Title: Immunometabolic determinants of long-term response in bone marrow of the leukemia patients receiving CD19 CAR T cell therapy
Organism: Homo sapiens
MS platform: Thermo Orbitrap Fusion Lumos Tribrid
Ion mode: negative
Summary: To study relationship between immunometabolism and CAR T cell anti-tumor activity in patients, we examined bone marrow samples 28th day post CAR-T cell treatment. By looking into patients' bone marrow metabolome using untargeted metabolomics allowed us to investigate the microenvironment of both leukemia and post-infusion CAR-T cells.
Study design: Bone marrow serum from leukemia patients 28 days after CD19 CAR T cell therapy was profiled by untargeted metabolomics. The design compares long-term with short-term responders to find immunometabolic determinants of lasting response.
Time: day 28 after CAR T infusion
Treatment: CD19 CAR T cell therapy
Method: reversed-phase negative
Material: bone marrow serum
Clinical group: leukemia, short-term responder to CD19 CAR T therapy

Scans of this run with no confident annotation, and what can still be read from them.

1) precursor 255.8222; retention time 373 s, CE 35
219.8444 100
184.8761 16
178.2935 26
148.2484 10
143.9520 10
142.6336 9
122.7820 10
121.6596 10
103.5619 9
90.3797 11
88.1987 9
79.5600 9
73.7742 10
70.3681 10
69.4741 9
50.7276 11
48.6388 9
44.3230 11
Likely inorganic or metal-containing ion. This scan alone may not settle the call. Estimated probability 0.78.

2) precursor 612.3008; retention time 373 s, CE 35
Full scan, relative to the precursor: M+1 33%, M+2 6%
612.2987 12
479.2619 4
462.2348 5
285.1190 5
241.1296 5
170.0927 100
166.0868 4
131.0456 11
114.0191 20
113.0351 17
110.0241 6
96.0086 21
Unassigned.

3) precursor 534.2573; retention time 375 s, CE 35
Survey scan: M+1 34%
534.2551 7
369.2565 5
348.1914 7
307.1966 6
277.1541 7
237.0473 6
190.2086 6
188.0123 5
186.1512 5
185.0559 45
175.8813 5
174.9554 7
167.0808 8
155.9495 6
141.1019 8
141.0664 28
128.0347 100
No confident match or formula.

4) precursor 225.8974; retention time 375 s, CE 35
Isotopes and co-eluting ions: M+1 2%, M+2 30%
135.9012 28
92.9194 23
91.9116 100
Likely inorganic or metal-containing ion. Estimated probability 0.80.

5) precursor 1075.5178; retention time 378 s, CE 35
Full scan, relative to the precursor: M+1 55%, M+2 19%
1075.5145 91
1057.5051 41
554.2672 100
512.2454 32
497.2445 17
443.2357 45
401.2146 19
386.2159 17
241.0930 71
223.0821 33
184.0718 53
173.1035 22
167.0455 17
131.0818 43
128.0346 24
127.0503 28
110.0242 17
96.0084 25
No confident match or formula.

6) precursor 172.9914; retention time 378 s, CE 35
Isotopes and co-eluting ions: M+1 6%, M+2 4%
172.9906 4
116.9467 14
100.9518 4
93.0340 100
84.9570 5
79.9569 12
Precursor loses SO3 to 93.0340. [M-H]- of C6H6O4S, probably Phenylsulfate, O=S(=O)(O)Oc1ccccc1. Likely class: Organic sulfuric acids and derivatives. Estimated probability 0.82.
Ranked candidates for C6H6O4S [M-H]-: Phenylsulfate, O=S(=O)(O)Oc1ccccc1: 82%; other: 18%

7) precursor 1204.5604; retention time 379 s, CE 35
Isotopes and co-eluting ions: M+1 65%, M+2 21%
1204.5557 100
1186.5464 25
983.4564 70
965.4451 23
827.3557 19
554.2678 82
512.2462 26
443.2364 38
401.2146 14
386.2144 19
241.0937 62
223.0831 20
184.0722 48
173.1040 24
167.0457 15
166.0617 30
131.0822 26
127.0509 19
Tentative composition C51H78N15O19-. Estimated probability 0.78.

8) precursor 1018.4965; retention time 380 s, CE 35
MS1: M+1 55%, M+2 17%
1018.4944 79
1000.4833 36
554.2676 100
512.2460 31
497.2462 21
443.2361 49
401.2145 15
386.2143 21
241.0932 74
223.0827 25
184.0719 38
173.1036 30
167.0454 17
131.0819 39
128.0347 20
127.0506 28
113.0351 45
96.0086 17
Tentative composition C44H68N13O15-. Estimated probability 0.78.

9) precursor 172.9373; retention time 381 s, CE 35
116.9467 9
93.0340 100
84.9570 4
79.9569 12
Likely inorganic or metal-containing ion. This scan alone may not settle the call. Estimated probability 0.78. The spectrum may be mixed.

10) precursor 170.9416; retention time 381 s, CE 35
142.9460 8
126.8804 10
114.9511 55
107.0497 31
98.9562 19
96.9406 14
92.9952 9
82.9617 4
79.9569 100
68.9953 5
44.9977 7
Not annotated. The spectrum may be mixed.

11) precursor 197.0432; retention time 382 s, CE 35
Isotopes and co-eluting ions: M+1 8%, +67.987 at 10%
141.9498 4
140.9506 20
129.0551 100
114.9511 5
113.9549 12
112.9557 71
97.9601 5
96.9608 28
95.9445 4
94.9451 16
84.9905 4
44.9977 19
The ion is C7H10NaO5-. Another ion of the same compound would help confirm this. Some main peaks are unassigned, so the spectrum may be mixed.

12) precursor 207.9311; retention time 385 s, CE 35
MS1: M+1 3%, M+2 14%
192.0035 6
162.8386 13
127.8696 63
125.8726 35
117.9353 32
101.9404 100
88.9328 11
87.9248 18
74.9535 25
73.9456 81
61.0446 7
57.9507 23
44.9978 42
Likely inorganic or metal-containing ion. Estimated probability 0.80.

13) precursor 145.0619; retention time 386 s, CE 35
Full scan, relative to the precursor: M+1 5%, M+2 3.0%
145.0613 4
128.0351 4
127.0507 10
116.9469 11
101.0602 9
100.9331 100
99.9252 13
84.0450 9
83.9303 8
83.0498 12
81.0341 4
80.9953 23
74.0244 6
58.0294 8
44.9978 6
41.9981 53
Precursor loses H2O to 127.0507. C5H9N2O3-; most likely C5H10N2O3 as [M-H]-. No structure assigned. Some main peaks are unassigned, so the spectrum may be mixed.

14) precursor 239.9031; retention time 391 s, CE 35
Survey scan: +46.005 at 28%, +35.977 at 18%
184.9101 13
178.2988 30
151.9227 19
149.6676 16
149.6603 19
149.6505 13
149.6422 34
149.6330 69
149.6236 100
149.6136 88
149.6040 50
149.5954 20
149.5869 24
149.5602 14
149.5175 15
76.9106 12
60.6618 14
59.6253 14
Reads as iron adduct ion (FeC3H4O7S-). This scan alone may not settle the call. Estimated probability 0.70.

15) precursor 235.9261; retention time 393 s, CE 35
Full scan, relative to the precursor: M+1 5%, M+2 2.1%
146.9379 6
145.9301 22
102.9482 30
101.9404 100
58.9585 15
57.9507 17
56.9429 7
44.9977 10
Likely inorganic or metal-containing ion. Estimated probability 0.80.

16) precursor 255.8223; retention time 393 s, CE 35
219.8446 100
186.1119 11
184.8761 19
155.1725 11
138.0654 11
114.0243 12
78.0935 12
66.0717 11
Likely inorganic or metal-containing ion. This scan alone may not settle the call. Estimated probability 0.78.

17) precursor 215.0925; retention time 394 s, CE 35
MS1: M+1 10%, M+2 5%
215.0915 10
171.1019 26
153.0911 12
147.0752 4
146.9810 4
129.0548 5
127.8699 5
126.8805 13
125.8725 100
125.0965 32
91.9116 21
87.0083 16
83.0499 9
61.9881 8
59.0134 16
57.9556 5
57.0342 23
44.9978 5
Precursor loses CO2 to 171.1019. Tentative composition C10H15O5-.

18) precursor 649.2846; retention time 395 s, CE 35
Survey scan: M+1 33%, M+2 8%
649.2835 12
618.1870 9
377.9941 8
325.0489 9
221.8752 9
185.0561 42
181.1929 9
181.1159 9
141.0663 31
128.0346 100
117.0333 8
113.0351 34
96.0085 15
Unknown.

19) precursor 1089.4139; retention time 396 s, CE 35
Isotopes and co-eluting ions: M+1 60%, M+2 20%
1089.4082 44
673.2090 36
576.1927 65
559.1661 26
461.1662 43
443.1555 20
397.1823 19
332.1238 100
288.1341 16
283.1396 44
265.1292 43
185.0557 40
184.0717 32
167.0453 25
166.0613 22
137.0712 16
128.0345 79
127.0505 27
No annotation.

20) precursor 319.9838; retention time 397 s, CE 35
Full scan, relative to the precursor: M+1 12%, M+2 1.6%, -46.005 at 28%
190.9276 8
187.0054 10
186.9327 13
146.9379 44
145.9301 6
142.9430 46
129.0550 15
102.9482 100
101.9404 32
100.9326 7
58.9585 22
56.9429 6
Likely inorganic or metal-containing ion. Estimated probability 0.80.

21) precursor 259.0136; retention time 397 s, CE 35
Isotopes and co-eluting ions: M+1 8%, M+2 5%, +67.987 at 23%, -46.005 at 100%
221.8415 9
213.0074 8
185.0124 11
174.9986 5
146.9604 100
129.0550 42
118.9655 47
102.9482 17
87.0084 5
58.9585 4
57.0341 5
Likely inorganic or metal-containing ion. Estimated probability 0.80.

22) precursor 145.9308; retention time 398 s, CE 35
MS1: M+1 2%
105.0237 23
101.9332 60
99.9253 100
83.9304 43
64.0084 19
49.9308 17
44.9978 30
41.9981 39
Likely inorganic or metal-containing ion. Estimated probability 0.80.

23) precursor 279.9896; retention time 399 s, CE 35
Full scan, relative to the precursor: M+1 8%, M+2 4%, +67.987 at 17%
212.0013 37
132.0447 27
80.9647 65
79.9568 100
[M-H+HCOONa]- of C8H7NO4S, probably Indoxyl sulfate, O=S(=O)(O)Oc1c[nH]c2ccccc12. Likely class: Organic sulfuric acids and derivatives. Another ion of the same compound would help confirm this. Estimated probability 0.79.

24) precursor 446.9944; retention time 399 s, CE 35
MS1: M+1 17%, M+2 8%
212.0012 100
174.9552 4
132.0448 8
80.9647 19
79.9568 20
Likely inorganic or metal-containing ion. This scan alone may not settle the call. Estimated probability 0.78.

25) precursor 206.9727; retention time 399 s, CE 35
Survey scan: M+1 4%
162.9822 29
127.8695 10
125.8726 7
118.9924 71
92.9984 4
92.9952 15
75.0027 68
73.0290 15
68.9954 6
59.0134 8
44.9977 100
Precursor loses CO2 to 162.9822.
